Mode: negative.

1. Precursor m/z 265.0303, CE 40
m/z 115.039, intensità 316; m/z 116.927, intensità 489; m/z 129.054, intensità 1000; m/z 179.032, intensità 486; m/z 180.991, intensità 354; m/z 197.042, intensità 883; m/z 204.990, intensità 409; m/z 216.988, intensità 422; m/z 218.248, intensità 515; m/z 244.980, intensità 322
No formula scored well. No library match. The spectrum may be mixed. Retention time: 5.5 min.

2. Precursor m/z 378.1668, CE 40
m/z 96.008, intensità 302 (C4H2NO2-); m/z 98.023, intensità 324 (C4H4NO2-); m/z 109.016, intensità 394; m/z 116.071, intensità 607 (C5H10NO2-); m/z 196.060, intensità 271 (C9H10NO4-); m/z 218.834, intensità 254; m/z 218.862, intensità 299; m/z 343.129, intensità 830 (C18H19N2O5- (loss of H2O + NH3)); m/z 360.156, intensità 1000 (C18H22N3O5- (loss of H2O)); m/z 378.168, intensità 700 (precursor)
Tentatively Asp-Val-Phe, CC(C)C(NC(=O)C(N)CC(=O)O)C(=O)NC(Cc1ccccc1)C(=O)O or a related isomer (C18H25N3O6, [M-H]-). Confidence 0.52. Retention time: 5.5 min.

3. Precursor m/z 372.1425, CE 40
m/z 78.958, intensità 728 (O3P-); m/z 88.039, intensità 291 (C3H6NO2-); m/z 130.086, intensità 1000 (C6H12NO2-); m/z 140.011, intensità 427 (C2H7NO4P-); m/z 152.995, intensità 252 (C3H6O5P-); m/z 157.086, intensità 741 (C8H13O3-); m/z 179.011, intensità 478; m/z 180.102, intensità 493 (C10H14NO2-); m/z 354.203, intensità 258; m/z 372.144, intensità 767 (precursor)
Ion formula probably C13H27NO9P-. This ion alone may not settle the call. Confidence 0.58. The spectrum may be mixed. Retention time: 5.5 min.

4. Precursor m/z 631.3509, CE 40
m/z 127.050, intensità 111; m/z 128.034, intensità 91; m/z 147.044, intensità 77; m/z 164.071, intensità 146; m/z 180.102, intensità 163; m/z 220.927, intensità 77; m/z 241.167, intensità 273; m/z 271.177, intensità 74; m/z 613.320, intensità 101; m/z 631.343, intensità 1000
No formula scored well. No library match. Retention time: 5.5 min.

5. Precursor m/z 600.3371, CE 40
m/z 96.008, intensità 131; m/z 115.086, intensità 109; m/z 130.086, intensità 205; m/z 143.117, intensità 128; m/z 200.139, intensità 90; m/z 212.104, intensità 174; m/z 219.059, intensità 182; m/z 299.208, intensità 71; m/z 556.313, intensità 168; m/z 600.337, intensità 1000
No formula scored well. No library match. Retention time: 5.5 min.

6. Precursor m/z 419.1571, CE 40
m/z 198.066, intensità 66 (C11H8N3O-); m/z 241.073, intensità 609; m/z 241.100, intensità 30 (C7H17N2O7-); m/z 242.079, intensità 176; m/z 243.089, intensità 75; m/z 257.104, intensità 42 (C13H13N4O2-); m/z 285.099, intensità 84; m/z 377.146, intensità 39 (C17H21N4O6- (loss of C2H2O)); m/z 401.147, intensità 37 (C19H21N4O6- (loss of H2O)); m/z 419.157, intensità 1000 (precursor)
Ion C19H23N4O7-, likely [M-H]- of C19H24N4O7; structure open. Likely class: Pteridines and derivatives. Confidence 0.72. Retention time: 5.5 min.
Structure candidates for C19H24N4O7 [M-H]-, most likely first: CC(=O)N1c2cc(C)c(C)cc2N(CC(O)C(O)C(O)CO)c2[nH]c(=O)[nH]c(=O)c21 (in silico) (0.11); Cc1cc2nc3c(=O)n(C(C)O)c(=O)nc-3n(CC(O)C(O)C(O)CO)c2cc1C (0.03); none of these (0.86)

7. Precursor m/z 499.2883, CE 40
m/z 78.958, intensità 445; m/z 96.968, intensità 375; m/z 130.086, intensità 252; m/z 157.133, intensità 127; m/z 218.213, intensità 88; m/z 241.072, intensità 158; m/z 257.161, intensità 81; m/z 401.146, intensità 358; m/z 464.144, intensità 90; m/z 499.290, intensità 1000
No formula scored well. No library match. The spectrum may be mixed. Retention time: 5.5 min.

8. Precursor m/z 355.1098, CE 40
m/z 96.007, intensità 465 (C4H2NO2-); m/z 130.086, intensità 317 (C6H12NO2-); m/z 146.081, intensità 386 (C6H12NO3-); m/z 217.761, intensità 961; m/z 224.067, intensità 417 (C8H15ClNO4-); m/z 232.984, intensità 336; m/z 255.053, intensità 357; m/z 277.122, intensità 1000; m/z 319.130, intensità 332 (C13H23N2O5S- (loss of HCl)); m/z 355.108, intensità 348 (precursor)
Ion C13H24ClN2O5S-, likely [M+Cl]- of C13H24N2O5S; structure open. This ion alone may not settle the call. Confidence 0.88. Retention time: 5.5 min.

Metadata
Source: Edwardsiella tarda
MS platform: Agilent 6470A
Preparation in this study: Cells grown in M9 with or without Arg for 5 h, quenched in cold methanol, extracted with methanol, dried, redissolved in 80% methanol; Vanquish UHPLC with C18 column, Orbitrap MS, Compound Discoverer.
Run details: material: Bacterial cells; treatment: exogenous L-arginine; strain: ATCC 15947; time: 5 h; medium: M9 minimal medium
Title: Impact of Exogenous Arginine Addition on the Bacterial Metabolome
